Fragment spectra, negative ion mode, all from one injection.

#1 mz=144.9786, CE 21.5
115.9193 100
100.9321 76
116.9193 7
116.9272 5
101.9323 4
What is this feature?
Reads as inorganic or metal-containing ion. Estimated probability 0.80. The spectrum may be mixed. Elutes at 8.4 min.

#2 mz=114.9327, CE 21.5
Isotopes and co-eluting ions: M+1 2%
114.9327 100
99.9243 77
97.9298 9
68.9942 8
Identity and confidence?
Reads as inorganic or metal-containing ion. This scan alone may not settle the call. Estimated probability 0.78. Elutes at 8.3 min.

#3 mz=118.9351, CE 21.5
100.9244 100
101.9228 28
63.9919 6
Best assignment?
Reads as inorganic or metal-containing ion. This scan alone may not settle the call. Estimated probability 0.78. The spectrum may be mixed. Elutes at 8.4 min.

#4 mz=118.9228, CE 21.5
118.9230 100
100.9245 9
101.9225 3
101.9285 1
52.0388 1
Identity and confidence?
Reads as inorganic or metal-containing ion. Estimated probability 0.80. The spectrum may be mixed. Elutes at 8.3 min.

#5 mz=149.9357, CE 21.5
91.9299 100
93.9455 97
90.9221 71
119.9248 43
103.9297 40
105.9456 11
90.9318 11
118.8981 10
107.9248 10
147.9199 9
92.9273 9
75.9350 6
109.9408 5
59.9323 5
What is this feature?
Reads as inorganic or metal-containing ion. Estimated probability 0.80. Elutes at 8.3 min.

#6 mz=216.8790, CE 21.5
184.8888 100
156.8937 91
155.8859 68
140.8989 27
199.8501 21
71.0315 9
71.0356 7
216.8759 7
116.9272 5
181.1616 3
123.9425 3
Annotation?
Reads as inorganic or metal-containing ion. Estimated probability 0.80. Elutes at 8.3 min.

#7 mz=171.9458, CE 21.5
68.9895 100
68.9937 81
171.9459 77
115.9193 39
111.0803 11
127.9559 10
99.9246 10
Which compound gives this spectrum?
Reads as inorganic or metal-containing ion. This scan alone may not settle the call. Estimated probability 0.78. Elutes at 8.3 min.

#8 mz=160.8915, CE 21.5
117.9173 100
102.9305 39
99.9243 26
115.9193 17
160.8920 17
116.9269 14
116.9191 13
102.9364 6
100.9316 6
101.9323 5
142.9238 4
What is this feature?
Reads as inorganic or metal-containing ion. Estimated probability 0.80. The spectrum may be mixed. Elutes at 8.4 min.

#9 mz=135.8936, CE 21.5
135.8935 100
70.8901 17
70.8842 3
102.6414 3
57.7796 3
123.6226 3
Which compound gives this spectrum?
Reads as inorganic or metal-containing ion. This scan alone may not settle the call. Estimated probability 0.78. Elutes at 8.4 min.

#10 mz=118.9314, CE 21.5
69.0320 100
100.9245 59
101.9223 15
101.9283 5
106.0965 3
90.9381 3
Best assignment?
Reads as inorganic or metal-containing ion. Estimated probability 0.80. The spectrum may be mixed. Elutes at 8.3 min.

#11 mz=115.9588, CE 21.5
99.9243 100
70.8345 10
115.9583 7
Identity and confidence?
Reads as inorganic or metal-containing ion. This scan alone may not settle the call. Estimated probability 0.78. The spectrum may be mixed. Elutes at 8.3 min.

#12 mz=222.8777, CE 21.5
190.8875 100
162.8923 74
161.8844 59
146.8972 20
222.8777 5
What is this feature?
Reads as inorganic or metal-containing ion. Estimated probability 0.80. Elutes at 8.3 min.

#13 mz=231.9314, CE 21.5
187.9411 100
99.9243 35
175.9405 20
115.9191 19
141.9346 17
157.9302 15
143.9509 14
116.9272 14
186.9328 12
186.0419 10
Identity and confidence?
Reads as inorganic or metal-containing ion. Estimated probability 0.80. Elutes at 8.3 min.

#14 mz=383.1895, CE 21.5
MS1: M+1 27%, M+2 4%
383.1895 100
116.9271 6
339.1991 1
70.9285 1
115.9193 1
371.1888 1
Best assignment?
Reads as iron adduct ion (FeC16H38NO3Cl-). Estimated probability 0.51. Elutes at 8.3 min.

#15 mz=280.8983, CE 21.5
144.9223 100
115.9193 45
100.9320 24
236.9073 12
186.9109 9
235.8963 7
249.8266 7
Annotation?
Reads as inorganic or metal-containing ion. Estimated probability 0.80. Elutes at 8.3 min.

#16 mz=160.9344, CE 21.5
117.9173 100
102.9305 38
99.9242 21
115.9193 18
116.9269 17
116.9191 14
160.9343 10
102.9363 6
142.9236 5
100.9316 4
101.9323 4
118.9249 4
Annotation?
Reads as inorganic or metal-containing ion. Estimated probability 0.80. The spectrum may be mixed. Elutes at 8.3 min.

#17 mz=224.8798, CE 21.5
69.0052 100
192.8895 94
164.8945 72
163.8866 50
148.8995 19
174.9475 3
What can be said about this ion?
Reads as inorganic or metal-containing ion. Estimated probability 0.80. Elutes at 8.3 min.

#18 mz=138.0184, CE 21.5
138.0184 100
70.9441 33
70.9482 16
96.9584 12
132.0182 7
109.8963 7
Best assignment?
Reads as inorganic or metal-containing ion. Estimated probability 0.65. Elutes at 8.3 min.

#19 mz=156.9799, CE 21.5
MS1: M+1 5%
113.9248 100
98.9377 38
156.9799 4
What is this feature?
Reads as inorganic or metal-containing ion. Estimated probability 0.80. Elutes at 8.3 min.

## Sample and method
Sample origin: Solanum lycopersicum
MS platform: Thermo Q Exactive Plus Orbitrap
Material: roots
Treatment: control (no waterlogging)
Strain: Moneymaker
Extract: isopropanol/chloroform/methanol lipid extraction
Method: C30 reversed phase, negative mode
Sample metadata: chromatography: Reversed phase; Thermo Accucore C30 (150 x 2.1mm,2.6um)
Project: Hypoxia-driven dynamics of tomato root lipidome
